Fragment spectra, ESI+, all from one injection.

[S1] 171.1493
55.0548(0.04) C4H7+; 72.0448(0.45) C3H6NO+; 83.0857(0.12) C6H11+; 89.0711(0.72) C3H9N2O+; 90.0745(0.03); 171.1493(1.00) C9H19N2O+ precursor
Annotation: C9H19N2O+; most likely C9H18N2O as [M+H]+. No structure assigned. (p = 0.89). It comes off at 6.5 min.
Candidates for C9H18N2O [M+H]+, with the chance of each: 3-Cyclohexyl-1,1-dimethylurea, CN(C)C(=O)NC1CCCCC1, p=0.28; other, p=0.72

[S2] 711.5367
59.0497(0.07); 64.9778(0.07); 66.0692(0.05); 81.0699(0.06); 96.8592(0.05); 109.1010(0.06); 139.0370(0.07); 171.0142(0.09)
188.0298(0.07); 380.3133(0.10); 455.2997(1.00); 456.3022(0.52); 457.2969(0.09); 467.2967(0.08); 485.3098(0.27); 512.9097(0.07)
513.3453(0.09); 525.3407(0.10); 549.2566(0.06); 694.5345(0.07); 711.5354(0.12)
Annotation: Low-mass fragments fit 109.1010 C8H13+, 81.0699 C6H9+, 59.0497 C3H7O+. It comes off at 6.6 min.

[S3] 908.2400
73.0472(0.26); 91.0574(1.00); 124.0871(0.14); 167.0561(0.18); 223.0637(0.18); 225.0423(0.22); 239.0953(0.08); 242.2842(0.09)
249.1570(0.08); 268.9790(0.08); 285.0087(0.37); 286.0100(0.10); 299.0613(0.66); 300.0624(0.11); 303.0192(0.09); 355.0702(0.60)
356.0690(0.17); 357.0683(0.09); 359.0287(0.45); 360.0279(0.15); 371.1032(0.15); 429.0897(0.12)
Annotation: Likely siloxane background ion. (p = 0.95). It comes off at 6.4 min.

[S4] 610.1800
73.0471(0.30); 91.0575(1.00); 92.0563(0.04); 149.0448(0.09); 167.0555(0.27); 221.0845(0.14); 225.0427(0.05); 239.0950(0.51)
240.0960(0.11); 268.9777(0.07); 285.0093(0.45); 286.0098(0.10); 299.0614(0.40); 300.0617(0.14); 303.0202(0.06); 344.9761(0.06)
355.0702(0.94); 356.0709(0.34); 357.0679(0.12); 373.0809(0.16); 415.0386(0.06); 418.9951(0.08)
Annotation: Likely siloxane background ion. (p = 0.95). It comes off at 6.5 min.

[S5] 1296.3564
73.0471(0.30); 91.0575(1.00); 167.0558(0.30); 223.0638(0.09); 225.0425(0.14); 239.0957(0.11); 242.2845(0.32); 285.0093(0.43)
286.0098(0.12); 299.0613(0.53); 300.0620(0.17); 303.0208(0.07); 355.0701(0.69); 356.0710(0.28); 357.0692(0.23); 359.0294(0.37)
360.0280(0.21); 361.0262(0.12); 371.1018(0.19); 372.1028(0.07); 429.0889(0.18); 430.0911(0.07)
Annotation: Likely siloxane background ion. (p = 0.95). It comes off at 6.6 min.

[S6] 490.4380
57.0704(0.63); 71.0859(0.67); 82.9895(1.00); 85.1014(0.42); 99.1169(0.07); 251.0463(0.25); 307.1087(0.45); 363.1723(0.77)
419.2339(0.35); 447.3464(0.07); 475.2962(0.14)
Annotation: Low-mass fragments fit 99.1169 C7H15+, 85.1014 C6H13+, 71.0859 C5H11+, 57.0704 C4H9+. It comes off at 6.7 min.

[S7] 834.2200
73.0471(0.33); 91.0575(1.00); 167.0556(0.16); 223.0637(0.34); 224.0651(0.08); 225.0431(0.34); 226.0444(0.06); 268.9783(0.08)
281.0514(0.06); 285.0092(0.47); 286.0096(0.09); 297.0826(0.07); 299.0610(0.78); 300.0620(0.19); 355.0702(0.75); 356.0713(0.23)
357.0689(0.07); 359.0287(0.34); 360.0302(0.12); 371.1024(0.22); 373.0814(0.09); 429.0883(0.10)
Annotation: Likely siloxane background ion. (p = 0.95). It comes off at 6.6 min.

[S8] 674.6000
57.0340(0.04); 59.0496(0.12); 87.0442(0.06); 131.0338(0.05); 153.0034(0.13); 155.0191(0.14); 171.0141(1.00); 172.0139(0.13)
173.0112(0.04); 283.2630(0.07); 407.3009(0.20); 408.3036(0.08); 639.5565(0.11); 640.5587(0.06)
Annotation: Low-mass fragments fit 87.0442 C4H7O2+, 59.0496 C3H7O+. It comes off at 6.5 min.

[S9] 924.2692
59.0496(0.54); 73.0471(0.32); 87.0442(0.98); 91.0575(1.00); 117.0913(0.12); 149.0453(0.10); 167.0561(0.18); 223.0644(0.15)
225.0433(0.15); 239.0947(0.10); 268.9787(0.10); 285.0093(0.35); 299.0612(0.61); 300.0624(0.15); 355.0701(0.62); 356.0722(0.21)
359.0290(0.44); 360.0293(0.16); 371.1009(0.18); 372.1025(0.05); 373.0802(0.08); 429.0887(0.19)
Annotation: Likely siloxane background ion. (p = 0.95). It comes off at 6.4 min.

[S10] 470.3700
64.9779(0.05); 89.0601(0.05); 100.1122(0.20) C6H14N+; 209.1653(0.30) C12H21N2O+; 210.1492(0.17) C12H20NO2+; 226.1913(0.09) C12H24N3O+; 227.1754(0.05) C12H23N2O2+; 336.2281(0.05)
435.3325(0.29) C24H43N4O3+; 436.3351(0.04); 453.3441(1.00) C24H45N4O4+; 454.3473(0.39); 455.3496(0.04)
Annotation: Tentatively O=C1CCCCC(=O)NCCCCCCNC(=O)CCCCC(=O)NCCCCCCN1 or a related isomer (C24H44N4O4, [M+NH4]+). (p = 0.51). It comes off at 6.5 min.
Candidates for C24H44N4O4 [M+NH4]+, with the chance of each: O=C1CCCCC(=O)NCCCCCCNC(=O)CCCCC(=O)NCCCCCCN1, p=0.47; other, p=0.53

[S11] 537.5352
281.2948(0.37) C18H37N2+; 282.2780(1.00) C18H36NO+; 283.2819(0.22); 299.3051(0.29) C18H39N2O+; 300.3084(0.06); 537.5358(0.08) C34H69N2O2+ precursor
Annotation: Tentatively N-[2-(hexadecanoylamino)ethyl]hexadecanamide, CCCCCCCCCCCCCCCC(=O)NCCNC(=O)CCCCCCCCCCCCCCC or a related isomer (C34H68N2O2, [M+H]+). (p = 0.68). It comes off at 6.6 min.
Candidates for C34H68N2O2 [M+H]+, with the chance of each: N-[2-(hexadecanoylamino)ethyl]hexadecanamide, CCCCCCCCCCCCCCCC(=O)NCCNC(=O)CCCCCCCCCCCCCCC, p=0.68; other, p=0.32

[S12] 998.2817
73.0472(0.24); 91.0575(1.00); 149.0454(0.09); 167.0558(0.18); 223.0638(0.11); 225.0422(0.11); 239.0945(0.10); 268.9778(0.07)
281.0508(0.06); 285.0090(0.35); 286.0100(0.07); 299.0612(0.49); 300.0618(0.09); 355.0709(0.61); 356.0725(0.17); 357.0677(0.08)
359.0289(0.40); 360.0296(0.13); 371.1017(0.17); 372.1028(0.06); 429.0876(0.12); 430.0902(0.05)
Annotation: Likely siloxane background ion. (p = 0.95). It comes off at 6.5 min.

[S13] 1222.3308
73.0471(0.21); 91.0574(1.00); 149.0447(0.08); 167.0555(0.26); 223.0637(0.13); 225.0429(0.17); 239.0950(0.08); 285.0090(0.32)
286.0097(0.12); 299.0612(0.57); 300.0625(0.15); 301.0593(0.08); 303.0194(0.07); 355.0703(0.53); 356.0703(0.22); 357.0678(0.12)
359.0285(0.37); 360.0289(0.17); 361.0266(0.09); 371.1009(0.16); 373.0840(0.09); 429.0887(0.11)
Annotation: Likely siloxane background ion. (p = 0.95). It comes off at 6.3 min.

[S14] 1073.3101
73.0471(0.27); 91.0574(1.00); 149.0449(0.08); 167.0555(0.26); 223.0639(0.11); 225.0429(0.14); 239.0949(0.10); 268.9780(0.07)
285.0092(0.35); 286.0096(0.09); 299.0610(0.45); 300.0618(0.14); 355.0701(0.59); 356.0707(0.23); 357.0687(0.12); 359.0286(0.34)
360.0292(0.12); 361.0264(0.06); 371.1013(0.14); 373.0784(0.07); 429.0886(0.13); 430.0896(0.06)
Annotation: Likely siloxane background ion. (p = 0.95). It comes off at 6.4 min.

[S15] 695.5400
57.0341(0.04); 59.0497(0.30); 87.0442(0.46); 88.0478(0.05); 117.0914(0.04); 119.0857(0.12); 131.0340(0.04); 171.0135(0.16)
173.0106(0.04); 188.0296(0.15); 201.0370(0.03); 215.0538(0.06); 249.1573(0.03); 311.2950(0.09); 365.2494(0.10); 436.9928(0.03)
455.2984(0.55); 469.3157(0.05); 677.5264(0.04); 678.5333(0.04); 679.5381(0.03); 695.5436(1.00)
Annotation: Formula candidates: C39H76NaO8+ (81% of fragment height). Low-mass fragments fit 119.0857 C9H11+, 87.0442 C4H7O2+, 59.0497 C3H7O+, 57.0341 C3H5O+. It comes off at 6.4 min.

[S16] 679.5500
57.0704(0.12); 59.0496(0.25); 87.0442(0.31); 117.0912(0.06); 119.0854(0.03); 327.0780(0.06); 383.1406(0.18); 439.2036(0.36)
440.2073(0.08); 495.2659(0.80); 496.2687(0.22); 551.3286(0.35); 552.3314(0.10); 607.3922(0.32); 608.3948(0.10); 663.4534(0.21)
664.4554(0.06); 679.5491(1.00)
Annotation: Low-mass fragments fit 87.0442 C4H7O2+, 59.0496 C3H7O+, 57.0704 C4H9+. It comes off at 6.3 min.

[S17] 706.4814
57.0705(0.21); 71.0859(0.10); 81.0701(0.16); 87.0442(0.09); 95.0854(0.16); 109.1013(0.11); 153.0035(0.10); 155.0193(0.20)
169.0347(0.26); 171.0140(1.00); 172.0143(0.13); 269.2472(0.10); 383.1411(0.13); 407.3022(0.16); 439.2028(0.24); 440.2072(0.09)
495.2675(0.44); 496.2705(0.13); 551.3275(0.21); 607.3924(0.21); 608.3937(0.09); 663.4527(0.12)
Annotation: Low-mass fragments fit 109.1013 C8H13+, 95.0854 C7H11+, 87.0442 C4H7O2+, 81.0701 C6H9+, 71.0859 C5H11+, 57.0705 C4H9+. It comes off at 6.5 min.

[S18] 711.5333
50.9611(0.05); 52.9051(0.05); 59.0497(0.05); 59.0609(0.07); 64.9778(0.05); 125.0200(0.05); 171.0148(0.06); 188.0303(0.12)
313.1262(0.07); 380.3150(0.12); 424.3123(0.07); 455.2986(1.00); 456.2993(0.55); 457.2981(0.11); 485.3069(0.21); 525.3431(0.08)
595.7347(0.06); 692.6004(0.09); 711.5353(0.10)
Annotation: Low-mass fragments fit 59.0609 C2H7N2+, 59.0497 C3H7O+. It comes off at 6.4 min.

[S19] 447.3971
57.0704(0.94) C4H9+; 71.0859(1.00) C5H11+; 82.9894(0.50) H4O3P+; 85.1013(0.58) C6H13+; 99.1167(0.07) C7H15+
Annotation: C26H56O3P+; most likely C26H55O3P as [M+H]+. No structure assigned. (p = 0.88). It comes off at 6.5 min.
Candidates for C26H55O3P [M+H]+, with the chance of each: ditridecyl hydrogen phosphite, CCCCCCCCCCCCCOP(O)OCCCCCCCCCCCCC, p=0.30; bis(11-methyldodecyl) hydrogen phosphite, CC(C)CCCCCCCCCCOP(O)OCCCCCCCCCCC(C)C, p=0.07; octyl bis(3,5,5-trimethylhexyl) phosphite, CCCCCCCCOP(OCCC(C)CC(C)(C)C)OCCC(C)CC(C)(C)C, p=0.04; decyl dioctyl phosphite, CCCCCCCCCCOP(OCCCCCCCC)OCCCCCCCC, p=0.04; CC(C)CCCCCCCOP(OCCCCCC(C)C)OCCCCCC(C)C (in silico), p=0.03; other, p=0.52

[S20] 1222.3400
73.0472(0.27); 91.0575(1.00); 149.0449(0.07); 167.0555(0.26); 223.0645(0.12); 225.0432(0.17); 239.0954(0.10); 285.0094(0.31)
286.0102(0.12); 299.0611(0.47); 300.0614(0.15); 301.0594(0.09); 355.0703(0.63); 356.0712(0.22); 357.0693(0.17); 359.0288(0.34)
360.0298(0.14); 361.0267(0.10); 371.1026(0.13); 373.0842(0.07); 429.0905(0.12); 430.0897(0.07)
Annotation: Likely siloxane background ion. (p = 0.95). It comes off at 6.6 min.

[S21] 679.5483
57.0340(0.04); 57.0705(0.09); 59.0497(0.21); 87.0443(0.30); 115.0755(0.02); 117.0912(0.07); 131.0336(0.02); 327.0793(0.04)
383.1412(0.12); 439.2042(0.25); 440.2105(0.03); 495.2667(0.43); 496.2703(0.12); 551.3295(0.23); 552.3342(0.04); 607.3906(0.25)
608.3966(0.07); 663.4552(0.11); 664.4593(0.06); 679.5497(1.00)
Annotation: Low-mass fragments fit 87.0443 C4H7O2+, 59.0497 C3H7O+, 57.0705 C4H9+, 57.0340 C3H5O+. It comes off at 6.5 min.

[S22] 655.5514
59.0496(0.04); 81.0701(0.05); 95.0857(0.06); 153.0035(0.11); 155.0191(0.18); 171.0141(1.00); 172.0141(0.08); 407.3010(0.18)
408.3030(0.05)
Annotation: Low-mass fragments fit 95.0857 C7H11+, 81.0701 C6H9+. It comes off at 6.6 min.

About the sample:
Acquired on: Q Exactive
Preparation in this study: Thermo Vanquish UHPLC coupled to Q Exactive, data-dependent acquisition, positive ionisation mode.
Run type: standard
Method: Q Exactive, Vanquish, DDA, positive mode
Material: standard mix
Data set: cyclic peptide 94NPD2 - positive mode
